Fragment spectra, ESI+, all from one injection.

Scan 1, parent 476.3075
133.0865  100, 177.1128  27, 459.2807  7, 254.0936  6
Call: [M+NH4]+ of C20H42O11, probably decaethylene glycol, OCCOCCOCCOCCOCCOCCOCCOCCOCCOCCO. Class: Organooxygen compounds. RT 148 s.
Peaks: m/z 459.2807 C20H43O11+ (NH3 lost); m/z 177.1128 C8H17O4+ (*CCOCCOCCOCCO); m/z 133.0865 C6H13O3+ (*CCOCCOCCO)
Ranked candidates for C20H42O11 [M+NH4]+: decaethylene glycol, OCCOCCOCCOCCOCCOCCOCCOCCOCCOCCO (0.85); not listed (0.15)

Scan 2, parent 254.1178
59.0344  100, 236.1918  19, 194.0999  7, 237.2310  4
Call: Tentative composition C16H16NO2+. A better scan would help confirm this. Some main peaks are unassigned, so the spectrum may be mixed. RT 137 s.

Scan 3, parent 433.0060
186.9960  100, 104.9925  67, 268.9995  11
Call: Reads as salt cluster ion (C10H15O10Na6+). RT 157 s.

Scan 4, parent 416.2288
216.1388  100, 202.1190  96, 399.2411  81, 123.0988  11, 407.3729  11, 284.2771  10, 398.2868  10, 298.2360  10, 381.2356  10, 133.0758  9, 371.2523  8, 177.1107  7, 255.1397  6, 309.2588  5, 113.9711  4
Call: Likely formula C20H33NO8 ([M+H]+, ion C20H34NO8+). A better scan would help confirm this. RT 148 s.
Peaks: m/z 298.2360 C17H32NO3+; m/z 255.1397 C17H19O2+; m/z 216.1388 C14H18NO+; m/z 177.1107 C8H17O4+
Ranked candidates for C20H33NO8 [M+H]+: COC(=O)CCC(=O)OCCN1C(C)(C)CC(OC(=O)CCC(=O)O)CC1(C)C (in silico) (0.16); not listed (0.84)

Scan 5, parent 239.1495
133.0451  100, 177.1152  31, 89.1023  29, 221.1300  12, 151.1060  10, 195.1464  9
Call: The ion is C10H23O6+. A better scan would help confirm this. Some main peaks are unassigned, so the spectrum may be mixed. RT 143 s.

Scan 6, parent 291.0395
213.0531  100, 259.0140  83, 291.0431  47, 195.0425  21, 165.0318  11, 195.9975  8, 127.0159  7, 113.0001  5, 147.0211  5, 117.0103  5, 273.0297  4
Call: Reads as metal adduct ion. RT 144 s.

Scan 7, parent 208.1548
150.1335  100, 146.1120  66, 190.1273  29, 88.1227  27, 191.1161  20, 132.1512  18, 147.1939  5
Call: The ion is C9H22NO4+. A better scan would help confirm this. RT 143 s.

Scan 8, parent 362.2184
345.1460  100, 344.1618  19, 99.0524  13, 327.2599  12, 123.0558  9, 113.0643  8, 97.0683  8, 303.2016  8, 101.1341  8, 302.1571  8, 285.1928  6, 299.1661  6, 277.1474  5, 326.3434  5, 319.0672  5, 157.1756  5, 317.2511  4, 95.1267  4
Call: The ion is C17H32NO7+. A better scan would help confirm this. Some main peaks are unassigned, so the spectrum may be mixed. RT 112 s.

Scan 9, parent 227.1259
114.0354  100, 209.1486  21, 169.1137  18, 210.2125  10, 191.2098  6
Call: Tentative composition C8H15N6O2+. Another ion of the same compound would help confirm this. Some main peaks are unassigned, so the spectrum may be mixed. RT 145 s.

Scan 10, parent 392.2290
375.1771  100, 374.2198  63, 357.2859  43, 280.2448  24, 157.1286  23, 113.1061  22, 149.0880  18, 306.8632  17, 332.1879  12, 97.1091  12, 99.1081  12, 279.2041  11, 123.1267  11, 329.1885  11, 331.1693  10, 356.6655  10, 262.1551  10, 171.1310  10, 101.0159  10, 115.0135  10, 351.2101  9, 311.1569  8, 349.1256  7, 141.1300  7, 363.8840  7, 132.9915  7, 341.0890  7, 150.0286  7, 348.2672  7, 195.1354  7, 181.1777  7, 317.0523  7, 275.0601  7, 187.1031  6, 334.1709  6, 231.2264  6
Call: Losses from the precursor: H2O to 374.2198. Low-mass fragments fit 113.1061 C6H13N2+. No confident formula. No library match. RT 62 s.

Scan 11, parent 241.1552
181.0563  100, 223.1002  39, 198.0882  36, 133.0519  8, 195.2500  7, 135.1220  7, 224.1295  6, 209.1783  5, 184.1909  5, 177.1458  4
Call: Tentative composition C12H21N2O3+. A better scan would help confirm this. RT 147 s.

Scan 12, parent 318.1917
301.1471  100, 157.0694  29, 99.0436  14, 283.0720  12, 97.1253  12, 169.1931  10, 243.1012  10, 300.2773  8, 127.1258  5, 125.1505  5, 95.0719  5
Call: The ion is C15H28NO6+. A better scan would help confirm this. Some main peaks are unassigned, so the spectrum may be mixed. RT 30 s.

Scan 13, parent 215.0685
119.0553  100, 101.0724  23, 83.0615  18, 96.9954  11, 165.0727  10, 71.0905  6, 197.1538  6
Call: Low-mass fragments fit 101.0724 C4H9N2O+, 83.0615 C4H7N2+. No confident formula. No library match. RT 141 s.

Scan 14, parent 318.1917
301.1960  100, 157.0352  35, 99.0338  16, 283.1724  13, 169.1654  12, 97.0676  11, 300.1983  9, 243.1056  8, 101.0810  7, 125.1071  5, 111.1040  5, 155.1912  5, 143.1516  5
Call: The ion is C15H28NO6+. A better scan would help confirm this. Some main peaks are unassigned, so the spectrum may be mixed. RT 58 s.

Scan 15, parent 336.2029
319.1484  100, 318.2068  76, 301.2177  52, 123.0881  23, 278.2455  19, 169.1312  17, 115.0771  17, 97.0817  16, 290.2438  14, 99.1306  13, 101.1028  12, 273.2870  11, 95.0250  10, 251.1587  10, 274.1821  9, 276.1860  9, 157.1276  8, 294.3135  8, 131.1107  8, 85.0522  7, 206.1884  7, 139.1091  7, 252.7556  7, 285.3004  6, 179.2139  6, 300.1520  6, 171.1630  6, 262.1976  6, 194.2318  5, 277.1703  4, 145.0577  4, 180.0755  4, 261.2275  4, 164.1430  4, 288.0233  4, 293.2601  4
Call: Tentative composition C15H30NO7+. Another ion of the same compound would help confirm this. Some main peaks are unassigned, so the spectrum may be mixed. RT 106 s.

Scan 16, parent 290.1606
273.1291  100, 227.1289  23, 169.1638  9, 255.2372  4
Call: The ion is C13H24NO6+. A better scan would help confirm this. Some main peaks are unassigned, so the spectrum may be mixed. RT 50 s.

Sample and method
Source: Homo sapiens
Acquired on: LTQ Velos ETD
Method: lipidomics LC-MS/MS positive mode
Clinical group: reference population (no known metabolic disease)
Material: cerebrospinal fluid
Data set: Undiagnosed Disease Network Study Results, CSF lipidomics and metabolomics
